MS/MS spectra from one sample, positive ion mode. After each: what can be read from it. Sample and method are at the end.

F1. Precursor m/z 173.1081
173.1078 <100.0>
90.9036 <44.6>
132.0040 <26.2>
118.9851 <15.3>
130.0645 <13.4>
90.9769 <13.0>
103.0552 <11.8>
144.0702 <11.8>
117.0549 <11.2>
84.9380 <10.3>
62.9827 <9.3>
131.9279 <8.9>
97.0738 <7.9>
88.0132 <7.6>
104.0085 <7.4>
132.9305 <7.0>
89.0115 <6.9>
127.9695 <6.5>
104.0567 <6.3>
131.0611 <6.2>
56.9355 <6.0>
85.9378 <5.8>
Best ion formula, uncertain: C11H13N2+. This scan alone may not settle the call. Much of the strong signal is not assigned to this ion. Eluted at 27.5 min.

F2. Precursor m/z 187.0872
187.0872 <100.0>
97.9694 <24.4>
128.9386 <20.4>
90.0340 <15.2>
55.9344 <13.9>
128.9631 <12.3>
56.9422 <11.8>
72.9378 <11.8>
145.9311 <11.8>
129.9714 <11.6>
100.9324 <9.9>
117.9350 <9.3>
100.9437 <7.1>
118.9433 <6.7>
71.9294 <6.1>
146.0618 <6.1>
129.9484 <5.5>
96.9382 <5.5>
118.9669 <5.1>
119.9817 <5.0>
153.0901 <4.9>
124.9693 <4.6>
Small ions: 90.0340 C6H4N+. Eluted at 27.5 min.

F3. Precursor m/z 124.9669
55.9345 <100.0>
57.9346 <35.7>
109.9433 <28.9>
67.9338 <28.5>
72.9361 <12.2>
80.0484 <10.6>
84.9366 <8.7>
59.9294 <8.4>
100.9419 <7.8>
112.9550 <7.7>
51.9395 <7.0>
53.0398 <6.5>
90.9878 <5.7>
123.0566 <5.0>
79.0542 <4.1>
Likely inorganic or metal-containing ion. Eluted at 27.6 min.

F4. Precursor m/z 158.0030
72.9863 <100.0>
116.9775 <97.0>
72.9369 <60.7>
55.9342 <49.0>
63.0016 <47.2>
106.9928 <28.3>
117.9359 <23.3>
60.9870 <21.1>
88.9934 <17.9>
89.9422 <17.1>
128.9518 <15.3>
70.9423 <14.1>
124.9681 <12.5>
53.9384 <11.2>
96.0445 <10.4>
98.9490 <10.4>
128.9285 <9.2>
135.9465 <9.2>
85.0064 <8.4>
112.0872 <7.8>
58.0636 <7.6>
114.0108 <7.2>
Likely inorganic or metal-containing ion. Eluted at 27.6 min.

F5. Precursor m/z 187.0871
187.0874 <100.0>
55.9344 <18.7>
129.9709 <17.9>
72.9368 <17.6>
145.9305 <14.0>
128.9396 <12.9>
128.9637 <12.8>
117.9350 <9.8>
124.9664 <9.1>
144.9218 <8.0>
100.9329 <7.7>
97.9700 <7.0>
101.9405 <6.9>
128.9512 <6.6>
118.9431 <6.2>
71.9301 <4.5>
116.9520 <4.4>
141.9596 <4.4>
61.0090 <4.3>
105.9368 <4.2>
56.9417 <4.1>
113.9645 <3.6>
No annotation. Eluted at 27.5 min.

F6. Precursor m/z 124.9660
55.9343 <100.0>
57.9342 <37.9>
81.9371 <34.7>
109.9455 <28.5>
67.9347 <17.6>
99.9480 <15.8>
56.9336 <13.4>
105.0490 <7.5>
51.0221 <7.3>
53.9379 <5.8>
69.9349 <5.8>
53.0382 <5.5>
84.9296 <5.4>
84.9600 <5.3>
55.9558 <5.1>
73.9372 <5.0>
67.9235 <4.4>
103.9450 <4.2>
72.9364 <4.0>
Likely inorganic or metal-containing ion. Eluted at 27.5 min.

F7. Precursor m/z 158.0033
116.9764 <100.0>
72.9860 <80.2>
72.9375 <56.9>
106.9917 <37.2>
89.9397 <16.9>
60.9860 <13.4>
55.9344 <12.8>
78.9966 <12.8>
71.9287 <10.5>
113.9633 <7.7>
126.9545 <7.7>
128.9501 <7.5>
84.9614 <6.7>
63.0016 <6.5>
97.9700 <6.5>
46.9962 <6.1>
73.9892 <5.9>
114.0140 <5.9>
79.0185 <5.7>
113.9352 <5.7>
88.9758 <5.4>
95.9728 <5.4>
Likely inorganic or metal-containing ion. Eluted at 27.6 min.

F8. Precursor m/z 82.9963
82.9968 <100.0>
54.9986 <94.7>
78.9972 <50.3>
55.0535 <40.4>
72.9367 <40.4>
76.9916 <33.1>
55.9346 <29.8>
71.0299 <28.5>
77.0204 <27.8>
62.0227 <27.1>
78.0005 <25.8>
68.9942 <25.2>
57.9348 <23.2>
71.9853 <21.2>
Likely inorganic or metal-containing ion. This scan alone may not settle the call. Eluted at 27.6 min.

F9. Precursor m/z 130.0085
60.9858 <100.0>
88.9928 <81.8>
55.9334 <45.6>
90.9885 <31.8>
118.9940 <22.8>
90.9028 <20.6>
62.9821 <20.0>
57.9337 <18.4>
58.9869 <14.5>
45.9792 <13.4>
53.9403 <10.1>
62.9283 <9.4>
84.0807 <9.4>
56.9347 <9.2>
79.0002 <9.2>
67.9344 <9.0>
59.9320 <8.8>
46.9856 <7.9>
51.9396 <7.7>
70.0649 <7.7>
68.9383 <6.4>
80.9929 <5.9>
Likely inorganic or metal-containing ion. This scan alone may not settle the call. Eluted at 27.6 min.

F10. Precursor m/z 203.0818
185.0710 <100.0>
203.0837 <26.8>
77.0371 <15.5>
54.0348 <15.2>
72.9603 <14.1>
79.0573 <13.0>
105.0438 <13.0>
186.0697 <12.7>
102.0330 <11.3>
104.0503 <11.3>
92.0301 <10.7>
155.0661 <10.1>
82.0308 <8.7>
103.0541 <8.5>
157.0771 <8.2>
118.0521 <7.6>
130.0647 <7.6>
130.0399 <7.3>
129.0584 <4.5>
[M+H]+ of C11H10N2O2, probably Vasicinone, O=c1c2ccccc2nc2n1CCC2O. This scan alone may not settle the call. Eluted at 27.6 min.
Assigned peaks: 54.0348 C3H4N+ (C8H7NO2 lost); 103.0541 C8H7+ (C3H4N2O2 lost); 104.0503 C7H6N+ (C4H5NO2 lost); 130.0647 C9H8N+ (C2H3NO2 lost); 157.0771 C10H9N2+ (CH2O2 lost); 185.0710 C11H9N2O+ (H2O lost); 203.0837 precursor
Candidates for C11H10N2O2 [M+H]+, with the chance of each: Vasicinone, O=c1c2ccccc2nc2n1CCC2O: 83%; not listed: 17%

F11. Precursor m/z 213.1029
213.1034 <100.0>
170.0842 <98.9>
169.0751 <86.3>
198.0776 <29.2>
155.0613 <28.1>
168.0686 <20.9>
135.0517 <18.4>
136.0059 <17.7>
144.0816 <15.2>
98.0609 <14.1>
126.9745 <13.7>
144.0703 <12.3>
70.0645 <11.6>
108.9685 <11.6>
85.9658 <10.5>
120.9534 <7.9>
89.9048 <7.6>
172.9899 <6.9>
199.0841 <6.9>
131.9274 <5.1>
The ion is C13H13N2O+. This scan alone may not settle the call. Eluted at 27.5 min.

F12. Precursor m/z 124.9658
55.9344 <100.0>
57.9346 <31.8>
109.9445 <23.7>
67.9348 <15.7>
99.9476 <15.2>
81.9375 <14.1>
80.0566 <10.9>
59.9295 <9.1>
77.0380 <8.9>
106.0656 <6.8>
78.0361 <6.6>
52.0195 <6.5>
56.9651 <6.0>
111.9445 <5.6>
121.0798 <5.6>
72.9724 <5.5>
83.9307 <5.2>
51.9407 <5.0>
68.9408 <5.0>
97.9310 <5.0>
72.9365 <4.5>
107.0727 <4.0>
Likely inorganic or metal-containing ion. Eluted at 27.6 min.

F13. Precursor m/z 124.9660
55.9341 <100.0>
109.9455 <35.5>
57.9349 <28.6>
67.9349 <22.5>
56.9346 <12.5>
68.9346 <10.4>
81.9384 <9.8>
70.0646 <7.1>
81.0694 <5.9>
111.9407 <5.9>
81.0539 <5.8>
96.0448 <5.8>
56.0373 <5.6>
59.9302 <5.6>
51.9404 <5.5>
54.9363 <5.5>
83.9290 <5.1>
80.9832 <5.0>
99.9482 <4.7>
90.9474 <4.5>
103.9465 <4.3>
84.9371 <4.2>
Likely inorganic or metal-containing ion. Eluted at 27.6 min.

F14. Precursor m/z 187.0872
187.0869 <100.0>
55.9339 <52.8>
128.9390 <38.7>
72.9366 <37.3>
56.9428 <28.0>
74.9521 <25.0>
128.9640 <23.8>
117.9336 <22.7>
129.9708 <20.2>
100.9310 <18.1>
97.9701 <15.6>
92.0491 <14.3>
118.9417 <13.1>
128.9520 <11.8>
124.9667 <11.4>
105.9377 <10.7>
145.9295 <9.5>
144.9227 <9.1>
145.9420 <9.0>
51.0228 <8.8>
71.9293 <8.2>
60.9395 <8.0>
Small ions: 92.0491 C6H6N+, 51.0228 C4H3+. Eluted at 27.5 min.

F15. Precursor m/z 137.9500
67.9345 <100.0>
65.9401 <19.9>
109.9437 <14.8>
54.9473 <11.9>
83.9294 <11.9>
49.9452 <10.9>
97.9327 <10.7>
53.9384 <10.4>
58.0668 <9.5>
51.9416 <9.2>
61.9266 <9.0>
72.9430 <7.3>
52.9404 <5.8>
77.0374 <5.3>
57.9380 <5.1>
Likely inorganic or metal-containing ion. Eluted at 27.5 min.

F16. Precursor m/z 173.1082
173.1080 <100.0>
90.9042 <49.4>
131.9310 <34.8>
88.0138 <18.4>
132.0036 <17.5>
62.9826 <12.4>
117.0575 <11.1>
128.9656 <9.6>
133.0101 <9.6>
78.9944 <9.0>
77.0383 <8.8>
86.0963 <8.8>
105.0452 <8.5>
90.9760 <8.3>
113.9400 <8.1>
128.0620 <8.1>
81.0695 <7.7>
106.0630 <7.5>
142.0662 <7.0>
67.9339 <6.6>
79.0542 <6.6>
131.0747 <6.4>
Best ion formula, uncertain: C11H13N2+. This scan alone may not settle the call. Much of the strong signal is not assigned to this ion. Eluted at 27.5 min.

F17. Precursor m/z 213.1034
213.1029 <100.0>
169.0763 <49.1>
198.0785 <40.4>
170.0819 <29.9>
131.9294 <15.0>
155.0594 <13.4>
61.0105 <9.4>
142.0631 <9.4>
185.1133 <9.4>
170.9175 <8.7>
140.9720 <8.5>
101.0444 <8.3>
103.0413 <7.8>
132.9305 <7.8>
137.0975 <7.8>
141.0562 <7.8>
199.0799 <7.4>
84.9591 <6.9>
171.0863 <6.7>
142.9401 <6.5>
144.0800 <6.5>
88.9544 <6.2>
The ion is C13H13N2O+. This scan alone may not settle the call. Eluted at 27.6 min.

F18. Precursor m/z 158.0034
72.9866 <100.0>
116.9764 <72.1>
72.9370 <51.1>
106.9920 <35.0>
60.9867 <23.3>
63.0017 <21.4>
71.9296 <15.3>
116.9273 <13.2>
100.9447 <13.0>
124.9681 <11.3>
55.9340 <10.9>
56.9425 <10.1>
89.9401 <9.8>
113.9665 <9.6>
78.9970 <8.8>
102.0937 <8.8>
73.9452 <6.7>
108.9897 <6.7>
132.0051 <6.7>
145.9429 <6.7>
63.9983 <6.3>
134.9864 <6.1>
Likely inorganic or metal-containing ion. Eluted at 27.6 min.

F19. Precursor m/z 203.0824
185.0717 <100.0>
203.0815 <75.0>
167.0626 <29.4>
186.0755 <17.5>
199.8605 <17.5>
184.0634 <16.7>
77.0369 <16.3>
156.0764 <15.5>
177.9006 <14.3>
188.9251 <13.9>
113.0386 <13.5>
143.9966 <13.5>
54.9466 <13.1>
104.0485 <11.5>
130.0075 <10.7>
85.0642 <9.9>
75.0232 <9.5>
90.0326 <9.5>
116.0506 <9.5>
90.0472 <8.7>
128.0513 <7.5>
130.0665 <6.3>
[M+H]+ of C11H10N2O2, probably Vasicinone, O=c1c2ccccc2nc2n1CCC2O. Eluted at 27.6 min.

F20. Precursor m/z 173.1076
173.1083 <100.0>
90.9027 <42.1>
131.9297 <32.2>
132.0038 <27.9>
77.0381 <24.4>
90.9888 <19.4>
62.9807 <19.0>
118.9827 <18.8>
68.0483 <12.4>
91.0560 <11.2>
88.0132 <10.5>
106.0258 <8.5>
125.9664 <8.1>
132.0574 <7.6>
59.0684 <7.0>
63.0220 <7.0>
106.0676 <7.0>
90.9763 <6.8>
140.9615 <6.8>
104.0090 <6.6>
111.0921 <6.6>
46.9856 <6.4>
Best ion formula, uncertain: C11H13N2+. This scan alone may not settle the call. Much of the strong signal is not assigned to this ion. Eluted at 27.5 min.

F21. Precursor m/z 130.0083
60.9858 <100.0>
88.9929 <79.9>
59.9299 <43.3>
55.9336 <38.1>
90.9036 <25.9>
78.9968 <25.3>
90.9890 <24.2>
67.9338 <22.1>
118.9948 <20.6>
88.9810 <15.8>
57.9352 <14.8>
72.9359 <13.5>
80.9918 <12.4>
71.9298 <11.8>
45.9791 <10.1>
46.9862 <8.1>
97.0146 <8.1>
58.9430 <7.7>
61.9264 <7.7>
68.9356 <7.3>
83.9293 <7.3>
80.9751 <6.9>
Likely inorganic or metal-containing ion. This scan alone may not settle the call. Eluted at 27.6 min.

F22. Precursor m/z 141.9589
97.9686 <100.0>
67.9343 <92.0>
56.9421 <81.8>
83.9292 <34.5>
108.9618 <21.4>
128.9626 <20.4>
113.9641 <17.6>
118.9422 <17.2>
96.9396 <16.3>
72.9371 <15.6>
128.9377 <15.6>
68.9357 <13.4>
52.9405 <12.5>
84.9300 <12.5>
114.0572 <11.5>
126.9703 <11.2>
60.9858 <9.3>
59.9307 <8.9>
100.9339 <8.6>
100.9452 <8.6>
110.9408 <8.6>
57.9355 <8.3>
Likely inorganic or metal-containing ion. Eluted at 27.6 min.

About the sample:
Organism: Pseudomonas aeruginosa
MS platform: timsTOF Pro
Study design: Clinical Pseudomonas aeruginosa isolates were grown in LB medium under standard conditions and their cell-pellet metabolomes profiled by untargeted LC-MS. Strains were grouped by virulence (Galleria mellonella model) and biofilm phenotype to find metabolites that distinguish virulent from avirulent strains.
Material: bacterial cell pellet
Time: grown to OD600 about 2
Extract: methanol
Method: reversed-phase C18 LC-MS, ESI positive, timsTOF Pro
Strain: isolate ESP027
Medium: LB medium
Dataset: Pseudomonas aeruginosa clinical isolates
